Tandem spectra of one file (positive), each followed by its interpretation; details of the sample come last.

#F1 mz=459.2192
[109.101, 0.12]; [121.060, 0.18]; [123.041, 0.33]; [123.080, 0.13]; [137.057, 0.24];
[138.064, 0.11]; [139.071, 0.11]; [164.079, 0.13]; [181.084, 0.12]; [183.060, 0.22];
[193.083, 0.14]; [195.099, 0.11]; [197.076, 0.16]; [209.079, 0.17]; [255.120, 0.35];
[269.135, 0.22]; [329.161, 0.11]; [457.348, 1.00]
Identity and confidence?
Probably not a sample metabolite as such: magnesium adduct ion, MgC16H38N3O8Cl+. RT = 6.1 min

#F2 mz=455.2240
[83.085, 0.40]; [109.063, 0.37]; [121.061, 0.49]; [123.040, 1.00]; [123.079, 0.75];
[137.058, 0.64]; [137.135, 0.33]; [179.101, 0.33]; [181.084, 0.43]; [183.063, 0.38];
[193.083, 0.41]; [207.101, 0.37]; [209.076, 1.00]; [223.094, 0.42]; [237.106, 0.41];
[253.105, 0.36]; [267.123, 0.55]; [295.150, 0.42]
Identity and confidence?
Fragments with one fitting formula: 83.085 C6H11+. RT = 6.2 min

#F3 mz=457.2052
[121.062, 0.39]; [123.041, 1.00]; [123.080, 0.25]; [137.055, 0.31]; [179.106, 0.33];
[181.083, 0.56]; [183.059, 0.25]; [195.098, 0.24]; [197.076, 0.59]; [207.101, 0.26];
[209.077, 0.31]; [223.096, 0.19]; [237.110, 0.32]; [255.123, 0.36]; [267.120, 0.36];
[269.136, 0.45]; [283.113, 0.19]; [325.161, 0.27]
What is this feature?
Likely formula C20H34O10 ([M+Na]+, ion C20H34NaO10+). This scan alone may not settle the call. RT = 6.5 min.
Peak assignments: 123.080 C8H11O+; 179.106 C11H15O2+; 207.101 C12H15O3+; 283.113 C12H20NaO6+; 325.161 C15H26NaO6+

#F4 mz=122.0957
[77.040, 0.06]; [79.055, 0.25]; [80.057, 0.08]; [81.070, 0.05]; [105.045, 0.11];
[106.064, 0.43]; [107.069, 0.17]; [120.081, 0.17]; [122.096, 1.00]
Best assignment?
Likely formula C8H11N ([M+H]+, ion C8H12N+). RT = 6.6 min.
Peak assignments: 79.055 C6H7+ (C2H5N lost); 81.070 C6H9+ (C2H3N lost); 106.064 C7H8N+ (CH4 lost); 122.096 precursor
Structure candidates for C8H11N [M+H]+, most likely first: 2,4,6-Trimethylpyridine, Cc1cc(C)nc(C)c1, p=0.21; 3,5-Xylidine, Cc1cc(C)cc(N)c1, p=0.04; 2,3-Xylidine, Cc1cccc(N)c1C, p=0.03; 2,4-Dimethylaniline, Cc1ccc(N)c(C)c1, p=0.03; none of these, p=0.69

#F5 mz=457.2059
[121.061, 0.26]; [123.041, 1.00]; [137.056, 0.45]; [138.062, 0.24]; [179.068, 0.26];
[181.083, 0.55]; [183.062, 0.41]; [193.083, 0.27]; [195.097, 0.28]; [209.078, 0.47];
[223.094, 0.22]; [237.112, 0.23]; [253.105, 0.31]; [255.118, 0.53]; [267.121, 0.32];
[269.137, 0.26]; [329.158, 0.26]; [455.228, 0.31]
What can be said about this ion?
Likely formula C20H34O10 ([M+Na]+, ion C20H34NaO10+). This scan alone may not settle the call. RT = 6.8 min

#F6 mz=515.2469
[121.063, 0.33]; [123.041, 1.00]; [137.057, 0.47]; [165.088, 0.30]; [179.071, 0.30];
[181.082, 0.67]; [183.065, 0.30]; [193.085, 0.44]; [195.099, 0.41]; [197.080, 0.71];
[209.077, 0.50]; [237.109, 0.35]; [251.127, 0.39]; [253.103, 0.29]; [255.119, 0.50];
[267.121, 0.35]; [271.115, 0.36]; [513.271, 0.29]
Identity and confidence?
Tentative composition C21H35N6O9+. The call may need more than this one scan. RT = 6.8 min.
Peak assignments: 165.088 C6H9N6+

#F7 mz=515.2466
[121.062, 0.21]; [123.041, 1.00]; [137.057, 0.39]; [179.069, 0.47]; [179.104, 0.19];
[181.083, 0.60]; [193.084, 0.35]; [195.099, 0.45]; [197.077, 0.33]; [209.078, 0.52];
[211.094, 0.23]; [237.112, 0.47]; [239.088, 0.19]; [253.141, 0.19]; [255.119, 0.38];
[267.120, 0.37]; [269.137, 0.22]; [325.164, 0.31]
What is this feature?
Tentative composition C21H35N6O9+. The call may need more than this one scan. RT = 6.8 min.
Peak assignments: 211.094 C7H11N6O2+

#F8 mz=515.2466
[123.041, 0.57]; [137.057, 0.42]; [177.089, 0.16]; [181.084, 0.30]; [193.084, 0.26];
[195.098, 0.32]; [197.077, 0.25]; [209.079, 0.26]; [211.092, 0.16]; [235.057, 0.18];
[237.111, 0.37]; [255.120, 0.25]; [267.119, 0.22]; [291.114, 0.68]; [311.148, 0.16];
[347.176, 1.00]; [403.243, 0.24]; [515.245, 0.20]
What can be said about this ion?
Tentative composition C21H35N6O9+. The call may need more than this one scan. RT = 6.8 min.
Peak assignments: 211.092 C6H15N2O6+; 235.057 C8H7N6O3+; 347.176 C10H27N4O9+; 515.245 precursor

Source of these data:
Organism or sample type: Penicillium herquei
Instrument: impact HD
Preparation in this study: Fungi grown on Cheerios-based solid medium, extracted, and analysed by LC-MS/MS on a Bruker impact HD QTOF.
Material: fungal culture extract
Medium: Cheerios-based medium
Title: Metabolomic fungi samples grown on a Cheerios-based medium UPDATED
Keywords: Metabolomic, fungi, Microbes, Cheerios
Repository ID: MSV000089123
